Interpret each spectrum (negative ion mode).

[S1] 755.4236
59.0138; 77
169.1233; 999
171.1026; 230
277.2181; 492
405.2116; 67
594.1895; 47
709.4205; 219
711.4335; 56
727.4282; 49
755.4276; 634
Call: By mass alone: 171.1026 C9H15O3-, 169.1233 C10H17O2-, 59.0138 C2H3O2-. Formula candidates: C40H59N4O10-, score 0.40. CE 27.5.

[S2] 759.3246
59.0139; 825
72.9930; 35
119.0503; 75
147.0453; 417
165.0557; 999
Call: By mass alone: 59.0139 C2H3O2-. Formula candidates: C40H47N4O11-, score 0.11. CE 27.5.

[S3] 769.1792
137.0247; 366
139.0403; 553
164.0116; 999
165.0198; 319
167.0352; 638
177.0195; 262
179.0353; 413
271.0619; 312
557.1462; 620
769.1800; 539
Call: By mass alone: 139.0403 C7H7O3-. CE 27.5.

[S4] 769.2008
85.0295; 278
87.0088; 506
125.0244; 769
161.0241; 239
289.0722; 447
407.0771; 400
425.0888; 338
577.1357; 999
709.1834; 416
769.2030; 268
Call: By mass alone: 125.0244 C6H5O3-, 87.0088 C3H3O3-, 85.0295 C4H5O2-. CE 27.5.

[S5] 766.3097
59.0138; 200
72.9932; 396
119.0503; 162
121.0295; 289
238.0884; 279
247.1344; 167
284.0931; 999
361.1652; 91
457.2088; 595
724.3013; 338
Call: By mass alone: 72.9932 C2HO3-, 59.0138 C2H3O2-. CE 27.5.

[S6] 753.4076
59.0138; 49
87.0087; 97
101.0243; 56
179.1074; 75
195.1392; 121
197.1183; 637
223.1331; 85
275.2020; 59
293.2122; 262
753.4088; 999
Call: Ion formula probably C39H61O14-. CE 27.5.
Fragment ions: 59.0138 = C2H3O2-; 87.0087 = C3H3O3-; 101.0243 = C4H5O3-; 179.1074 = C11H15O2-; 195.1392 = C12H19O2-; 197.1183 = C11H17O3-; 275.2020 = C18H27O2-; 293.2122 = C18H29O3-; 753.4088 = C39H61O14- (precursor)

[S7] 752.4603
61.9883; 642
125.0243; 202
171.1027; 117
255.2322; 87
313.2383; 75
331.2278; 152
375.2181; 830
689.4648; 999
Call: By mass alone: 171.1027 C9H15O3-, 125.0243 C6H5O3-. CE 27.5.

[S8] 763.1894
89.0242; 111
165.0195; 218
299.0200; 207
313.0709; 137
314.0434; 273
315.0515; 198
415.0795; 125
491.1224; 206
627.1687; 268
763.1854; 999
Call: By mass alone: 89.0242 C3H5O3-. Often a marker: 89.0242 (lactate); isomers are possible. CE 27.5.

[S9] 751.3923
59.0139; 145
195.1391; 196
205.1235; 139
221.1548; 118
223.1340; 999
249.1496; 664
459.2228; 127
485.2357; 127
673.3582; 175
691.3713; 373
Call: Neutral losses: C2H4O2 to 691.3713. Formula candidates: C39H59O14-, score 0.58. Under C39H59O14-: peaks explained: 691.3713 C37H55O12-, 673.3582 C37H53O11-, 459.2228 C22H35O10-, 249.1496 C15H21O3-, 223.1340 C13H19O3-, 221.1548 C14H21O2-, 205.1235 C13H17O2-, 195.1391 C12H19O2-, 59.0139 C2H3O2-. CE 27.5.

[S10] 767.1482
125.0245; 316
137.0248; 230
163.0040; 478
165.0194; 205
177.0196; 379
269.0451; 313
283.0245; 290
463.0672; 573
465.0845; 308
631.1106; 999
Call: By mass alone: 125.0245 C6H5O3-. CE 27.5.

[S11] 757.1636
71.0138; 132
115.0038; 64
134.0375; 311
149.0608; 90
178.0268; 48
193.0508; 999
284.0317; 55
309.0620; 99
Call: By mass alone: 115.0038 C4H3O4-, 71.0138 C3H3O2-. CE 27.5.

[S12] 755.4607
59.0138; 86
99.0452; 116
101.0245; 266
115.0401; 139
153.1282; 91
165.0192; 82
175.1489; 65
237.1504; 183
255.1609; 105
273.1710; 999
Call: By mass alone: 153.1282 C10H17O-, 115.0401 C5H7O3-, 101.0245 C4H5O3-, 99.0452 C5H7O2-, 59.0138 C2H3O2-. Formula candidates: C40H67O13-, score 0.27. CE 27.5.

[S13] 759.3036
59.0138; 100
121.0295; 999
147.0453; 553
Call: Ion formula probably C42H47O13-. CE 27.5.
Fragment ions: 59.0138 = C2H3O2-; 121.0295 = C7H5O2-; 147.0453 = C9H7O2-

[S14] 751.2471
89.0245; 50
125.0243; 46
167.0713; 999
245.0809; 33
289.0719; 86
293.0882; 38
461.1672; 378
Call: Formula candidates: C35H43O18-, score 0.61; C36H39N4O14-, score 0.20. Top candidate: [M-H]- of C35H44O18. Under C35H43O18-: peaks explained: 461.1672 C20H29O12-, 289.0719 C15H13O6-, 167.0713 C9H11O3-, 125.0243 C6H5O3-, 89.0245 C3H5O3-. CE 27.5.

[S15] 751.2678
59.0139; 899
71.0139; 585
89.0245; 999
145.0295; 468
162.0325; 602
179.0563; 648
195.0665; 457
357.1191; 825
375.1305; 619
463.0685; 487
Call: Ion formula probably C32H47O20-. CE 27.5.
Fragment ions: 59.0139 = C2H3O2-; 71.0139 = C3H3O2-; 89.0245 = C3H5O3-; 145.0295 = C9H5O2-; 162.0325 = C9H6O3-•; 179.0563 = C6H11O6-; 195.0665 = C10H11O4-; 357.1191 = C16H21O9-; 375.1305 = C16H23O10-

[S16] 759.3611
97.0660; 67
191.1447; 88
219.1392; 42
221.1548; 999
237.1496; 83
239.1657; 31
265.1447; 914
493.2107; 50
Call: By mass alone: 97.0660 C6H9O-. Formula candidates: C41H51N4O10-, score 0.20. CE 27.5.

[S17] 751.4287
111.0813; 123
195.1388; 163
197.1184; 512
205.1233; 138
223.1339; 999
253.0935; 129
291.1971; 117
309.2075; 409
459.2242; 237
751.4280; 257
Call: Formula candidates: C40H63O13-, score 0.59. Under C40H63O13-: fragment formulas: 459.2242 C22H35O10-, 309.2075 C18H29O4-, 291.1971 C18H27O3-, 253.0935 C9H17O8-, 223.1339 C13H19O3-, 205.1233 C13H17O2-, 197.1184 C11H17O3-, 195.1388 C12H19O2-, 111.0813 C7H11O-. CE 27.5.

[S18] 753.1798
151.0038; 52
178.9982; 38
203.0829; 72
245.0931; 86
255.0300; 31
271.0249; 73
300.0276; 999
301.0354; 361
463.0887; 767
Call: Formula candidates: C23H37N4O24-, score 0.55. Under C23H37N4O24-: fragments: 463.0887 C21H19O12-, 301.0354 C15H9O7-, 245.0931 C13H13N2O3-, 203.0829 C11H11N2O2-. CE 27.5.

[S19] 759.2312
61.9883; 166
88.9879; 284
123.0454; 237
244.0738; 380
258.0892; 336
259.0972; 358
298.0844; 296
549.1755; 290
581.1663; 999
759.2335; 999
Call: By mass alone: 123.0454 C7H7O2-. Formula candidates: C40H39O15-, score 0.21. CE 27.5.

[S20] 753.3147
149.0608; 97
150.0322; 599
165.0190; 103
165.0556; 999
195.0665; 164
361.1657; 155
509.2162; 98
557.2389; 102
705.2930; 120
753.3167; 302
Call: Tentatively COc1cc(C(O)C(CO)Oc2ccc(CC(CO)C(CO)Cc3ccc(OC(CO)C(O)c4ccc(O)c(OC)c4)c(OC)c3)cc2OC)ccc1O or a related isomer (C40H50O14, [M-H]-). Likely class: Dibenzylbutane lignans. CE 27.5.
Fragment ions: 149.0608 = C9H9O2-; 150.0322 = C8H6O3-•; 165.0190 = C8H5O4-; 165.0556 = C9H9O3-; 195.0665 = C10H11O4-; 361.1657 = C20H25O6-; 557.2389 = C30H37O10-; 705.2930 = C39H45O12- (CH4O2 lost); 753.3167 = C40H49O14- (precursor)
Possible structures for C40H50O14 [M-H]- (probability): COc1cc(C(O)C(CO)Oc2ccc(CC(CO)C(CO)Cc3ccc(OC(CO)C(O)c4ccc(O)c(OC)c4)c(OC)c3)cc2OC)ccc1O: 0.29; COc1cc(CC(CO)C(CO)Cc2ccc(OC(CO)C(O)c3ccc(OC(CO)C(O)c4ccc(O)c(OC)c4)c(OC)c3)c(OC)c2)ccc1O (in silico): 0.05; something else: 0.66

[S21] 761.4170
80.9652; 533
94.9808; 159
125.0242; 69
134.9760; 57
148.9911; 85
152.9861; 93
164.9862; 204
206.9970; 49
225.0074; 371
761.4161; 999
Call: A weak lead: SQDG 29:3;O, C38H66O13S, [M-H]-. CE 27.5.
Fragment ions: 80.9652 = HO3S-; 94.9808 = CH3O3S-; 125.0242 = C6H5O3-; 134.9760 = C3H3O4S-; 148.9911 = C4H5O4S-; 152.9861 = C3H5O5S-; 164.9862 = C4H5O5S-; 206.9970 = C6H7O6S-; 225.0074 = C6H9O7S-; 761.4161 = C38H65O13S- (precursor)

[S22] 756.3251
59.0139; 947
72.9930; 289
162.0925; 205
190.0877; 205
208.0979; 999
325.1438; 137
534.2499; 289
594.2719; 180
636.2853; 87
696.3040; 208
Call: Neutral losses: C2H4O2 to 696.3040, C6H10O5 to 594.2719. By mass alone: 72.9930 C2HO3-, 59.0139 C2H3O2-. CE 27.5.

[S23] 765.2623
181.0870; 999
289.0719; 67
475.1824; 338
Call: Ion formula probably C36H45O18-. CE 27.5.
Fragment ions: 181.0870 = C10H13O3-; 289.0719 = C15H13O6-; 475.1824 = C21H31O12-

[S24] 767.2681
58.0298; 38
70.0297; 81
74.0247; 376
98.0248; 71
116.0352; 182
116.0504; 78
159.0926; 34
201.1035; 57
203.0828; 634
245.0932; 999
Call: By mass alone: 116.0504 C8H6N-, 116.0352 C4H6NO3-, 98.0248 C4H4NO2-, 74.0247 C2H4NO2-, 70.0297 C3H4NO-. Often a marker: 74.0247 (glycinate); isomers are possible. CE 27.5.

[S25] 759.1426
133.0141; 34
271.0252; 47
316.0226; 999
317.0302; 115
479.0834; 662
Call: Ion formula probably C34H31O20-. CE 27.5.
Fragment ions: 316.0226 = C15H8O8-•; 317.0302 = C15H9O8-; 479.0834 = C21H19O13-

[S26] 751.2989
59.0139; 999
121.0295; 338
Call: By mass alone: 59.0139 C2H3O2-. Formula candidates: C41H43N4O10-, score 0.13; C40H47O14-, score 0.10. CE 27.5.

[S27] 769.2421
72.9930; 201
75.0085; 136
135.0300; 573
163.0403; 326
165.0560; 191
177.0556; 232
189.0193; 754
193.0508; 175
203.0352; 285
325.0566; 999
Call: By mass alone: 75.0085 C2H3O3-, 72.9930 C2HO3-. CE 27.5.

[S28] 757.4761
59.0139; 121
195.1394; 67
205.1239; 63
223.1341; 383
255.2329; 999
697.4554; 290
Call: Neutral losses: C2H4O2 to 697.4554. By mass alone: 59.0139 C2H3O2-. CE 27.5.

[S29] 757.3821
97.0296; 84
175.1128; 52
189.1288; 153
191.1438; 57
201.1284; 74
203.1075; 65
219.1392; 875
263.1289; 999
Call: By mass alone: 97.0296 C5H5O2-. Formula candidates: C41H57O13-, score 0.24. CE 27.5.

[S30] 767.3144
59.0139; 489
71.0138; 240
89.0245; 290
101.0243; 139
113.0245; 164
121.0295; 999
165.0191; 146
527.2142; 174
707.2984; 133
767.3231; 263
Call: Ion formula probably C37H51O17-. CE 27.5.
Fragment ions: 59.0139 = C2H3O2-; 71.0138 = C3H3O2-; 89.0245 = C3H5O3-; 101.0243 = C4H5O3-; 113.0245 = C5H5O3-; 121.0295 = C7H5O2-; 165.0191 = C8H5O4-; 527.2142 = C25H35O12-

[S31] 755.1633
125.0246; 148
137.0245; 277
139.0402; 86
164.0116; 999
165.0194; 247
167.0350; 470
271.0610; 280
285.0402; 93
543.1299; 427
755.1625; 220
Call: By mass alone: 139.0402 C7H7O3-, 125.0246 C6H5O3-. Formula candidates: C39H31O16-, score 0.25. CE 27.5.

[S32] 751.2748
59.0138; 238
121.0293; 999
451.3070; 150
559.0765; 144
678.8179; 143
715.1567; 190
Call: By mass alone: 121.0293 C7H5O2-, 59.0138 C2H3O2-. CE 27.5.

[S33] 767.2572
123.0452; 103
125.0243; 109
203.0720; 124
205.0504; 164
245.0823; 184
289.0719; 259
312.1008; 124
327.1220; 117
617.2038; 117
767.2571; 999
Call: By mass alone: 125.0243 C6H5O3-, 123.0452 C7H7O2-. CE 27.5.

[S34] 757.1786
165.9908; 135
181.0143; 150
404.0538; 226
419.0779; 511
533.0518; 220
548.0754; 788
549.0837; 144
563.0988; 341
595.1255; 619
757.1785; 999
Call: Ion formula probably C39H33O16-. CE 27.5.
Fragment ions: 181.0143 = C8H5O5-; 404.0538 = C22H12O8-•; 419.0779 = C23H15O8-; 548.0754 = C31H16O10-•; 549.0837 = C31H17O10-; 563.0988 = C32H19O10-; 595.1255 = C33H23O11-; 757.1785 = C39H33O16- (precursor)

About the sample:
Study organism: Taxus wallichiana var. chinensis
Acquired on: Q Exactive
Study: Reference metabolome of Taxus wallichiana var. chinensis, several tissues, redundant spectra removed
